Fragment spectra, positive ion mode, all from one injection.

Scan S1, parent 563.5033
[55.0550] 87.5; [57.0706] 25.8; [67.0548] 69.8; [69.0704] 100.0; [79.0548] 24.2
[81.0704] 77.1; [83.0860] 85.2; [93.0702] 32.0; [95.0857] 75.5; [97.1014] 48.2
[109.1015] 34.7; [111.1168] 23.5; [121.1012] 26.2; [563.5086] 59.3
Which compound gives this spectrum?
Fragments with one fitting formula: 121.1012 C9H13+, 111.1168 C8H15+, 109.1015 C8H13+, 97.1014 C7H13+, 95.0857 C7H11+, 93.0702 C7H9+, 83.0860 C6H11+, 81.0704 C6H9+, 79.0548 C6H7+, 69.0704 C5H9+, 67.0548 C5H7+. Formula: undetermined. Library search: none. RT = 614 s

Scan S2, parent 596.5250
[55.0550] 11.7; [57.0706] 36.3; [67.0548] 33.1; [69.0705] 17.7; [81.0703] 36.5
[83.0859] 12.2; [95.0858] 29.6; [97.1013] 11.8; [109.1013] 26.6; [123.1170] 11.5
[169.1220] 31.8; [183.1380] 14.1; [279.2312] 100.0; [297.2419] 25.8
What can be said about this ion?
C36H70NO5+; most likely C36H66O5 as [M+NH4]+. No structure assigned. RT = 615 s.
Peak formulas, by exact mass: 55.0550 = C4H7+ | 57.0706 = C4H9+ | 67.0548 = C5H7+ | 69.0705 = C5H9+ | 81.0703 = C6H9+ | 83.0859 = C6H11+ | 95.0858 = C7H11+ | 97.1013 = C7H13+ | 109.1013 = C8H13+ | 123.1170 = C9H15+ | 169.1220 = C10H17O2+ | 183.1380 = C11H19O2+

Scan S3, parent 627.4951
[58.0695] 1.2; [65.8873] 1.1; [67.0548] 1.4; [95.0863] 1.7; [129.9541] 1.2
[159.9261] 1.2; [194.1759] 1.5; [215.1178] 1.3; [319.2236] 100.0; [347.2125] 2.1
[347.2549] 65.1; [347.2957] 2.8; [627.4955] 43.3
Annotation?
Tentative formulas, best first: C35H67N2O7+, score 0.30. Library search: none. RT = 616 s

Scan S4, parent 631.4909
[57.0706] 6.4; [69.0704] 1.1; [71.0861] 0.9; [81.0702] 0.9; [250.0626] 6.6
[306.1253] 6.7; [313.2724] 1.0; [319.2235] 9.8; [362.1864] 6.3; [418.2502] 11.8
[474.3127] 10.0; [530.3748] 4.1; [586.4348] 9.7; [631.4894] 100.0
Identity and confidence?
Mass differences fit C2H7N to 586.4348. Fragments with one fitting formula: 81.0702 C6H9+, 71.0861 C5H11+, 69.0704 C5H9+, 57.0706 C4H9+. Formula: undetermined. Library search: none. RT = 629 s

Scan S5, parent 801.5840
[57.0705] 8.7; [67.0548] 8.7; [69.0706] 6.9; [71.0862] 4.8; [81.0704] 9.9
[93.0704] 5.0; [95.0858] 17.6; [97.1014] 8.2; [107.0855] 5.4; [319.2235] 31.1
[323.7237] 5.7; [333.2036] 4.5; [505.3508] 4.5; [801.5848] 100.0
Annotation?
Fragments with one fitting formula: 107.0855 C8H11+, 97.1014 C7H13+, 95.0858 C7H11+, 93.0704 C7H9+, 81.0704 C6H9+, 71.0862 C5H11+, 69.0706 C5H9+, 67.0548 C5H7+, 57.0705 C4H9+. Formula: undetermined. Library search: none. RT = 635 s

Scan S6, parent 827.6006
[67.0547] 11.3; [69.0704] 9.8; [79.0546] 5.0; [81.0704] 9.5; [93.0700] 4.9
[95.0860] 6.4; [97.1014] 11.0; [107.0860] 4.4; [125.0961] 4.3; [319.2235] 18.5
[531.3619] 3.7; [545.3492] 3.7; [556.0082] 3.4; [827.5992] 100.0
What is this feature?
Fragments with one fitting formula: 125.0961 C8H13O+, 107.0860 C8H11+, 97.1014 C7H13+, 95.0860 C7H11+, 93.0700 C7H9+, 81.0704 C6H9+, 79.0546 C6H7+, 69.0704 C5H9+, 67.0547 C5H7+. Formula: undetermined. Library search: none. RT = 637 s

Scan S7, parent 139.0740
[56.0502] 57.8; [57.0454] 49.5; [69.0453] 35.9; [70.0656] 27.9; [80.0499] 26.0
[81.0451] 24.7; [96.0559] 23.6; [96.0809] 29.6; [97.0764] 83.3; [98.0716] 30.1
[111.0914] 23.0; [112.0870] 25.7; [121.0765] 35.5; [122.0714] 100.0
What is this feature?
Fragments with one fitting formula: 122.0714 C6H8N3+, 98.0716 C4H8N3+, 97.0764 C5H9N2+, 96.0559 C4H6N3+, 81.0451 C4H5N2+, 80.0499 C5H6N+, 70.0656 C4H8N+, 69.0453 C3H5N2+. Possible markers: 70.0656 (proline immonium). Formula: undetermined. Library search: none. RT = 721 s

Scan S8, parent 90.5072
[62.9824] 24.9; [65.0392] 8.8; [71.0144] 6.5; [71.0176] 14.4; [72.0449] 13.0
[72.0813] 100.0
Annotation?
Formula: undetermined. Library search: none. RT = 723 s

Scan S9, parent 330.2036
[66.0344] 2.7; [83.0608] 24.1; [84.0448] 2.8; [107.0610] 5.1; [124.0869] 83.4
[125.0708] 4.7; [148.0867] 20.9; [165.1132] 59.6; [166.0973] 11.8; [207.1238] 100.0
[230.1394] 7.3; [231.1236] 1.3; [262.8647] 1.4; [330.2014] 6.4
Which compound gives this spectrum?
Tentative composition C16H24N7O+. This ion alone may not settle the call. RT = 726 s.
Peak formulas, by exact mass: 83.0608 = C4H7N2+ | 107.0610 = C6H7N2+ | 124.0869 = C6H10N3+ | 125.0708 = C6H9N2O+ | 148.0867 = C8H10N3+ | 165.1132 = C8H13N4+ | 166.0973 = C8H12N3O+ | 207.1238 = C10H15N4O+ | 330.2014 = precursor

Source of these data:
MS platform: Q Exactive Plus
Sample: setting: city: Ladera Ranch; method: C18 reverse phase, positive mode, Q Exactive Plus; state: CA; extract: methanol/dichloromethane/ethyl acetate/acetonitrile 1:1:1:1; material: backyard soil
Title: Universtiy of Oklahoma USA soils 2019
